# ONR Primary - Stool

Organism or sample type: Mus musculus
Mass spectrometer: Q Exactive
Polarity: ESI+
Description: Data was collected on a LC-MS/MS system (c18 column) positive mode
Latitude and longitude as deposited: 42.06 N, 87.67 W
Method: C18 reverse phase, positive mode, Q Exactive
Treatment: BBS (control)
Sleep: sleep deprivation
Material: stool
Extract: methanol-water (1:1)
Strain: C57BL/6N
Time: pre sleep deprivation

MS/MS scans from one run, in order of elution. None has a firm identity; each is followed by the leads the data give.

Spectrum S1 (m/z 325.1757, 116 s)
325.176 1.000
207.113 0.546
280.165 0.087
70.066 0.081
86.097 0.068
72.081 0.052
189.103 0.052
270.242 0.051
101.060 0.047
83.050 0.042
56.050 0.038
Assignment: Ion formula probably C16H25N2O5+. This scan alone may not settle the call.

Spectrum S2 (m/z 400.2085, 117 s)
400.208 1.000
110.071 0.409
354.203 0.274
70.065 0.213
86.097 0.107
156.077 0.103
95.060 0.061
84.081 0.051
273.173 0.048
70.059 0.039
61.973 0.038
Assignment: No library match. Tentative formulas, best first: C18H30N3O7+ (score 0.23, explains 88%). Neutral losses: CH2O2 to 354.203. Small ions: 156.077 C6H10N3O2+, 110.071 C5H8N3+, 95.060 C5H7N2+, 86.097 C5H12N+, 70.065 C4H8N+.

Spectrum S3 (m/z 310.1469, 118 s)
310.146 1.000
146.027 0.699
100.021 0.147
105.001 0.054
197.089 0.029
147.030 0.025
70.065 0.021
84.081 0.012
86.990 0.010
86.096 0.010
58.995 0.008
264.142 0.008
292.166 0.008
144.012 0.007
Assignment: Ion formula probably C16H24NO3S+. This scan alone may not settle the call.
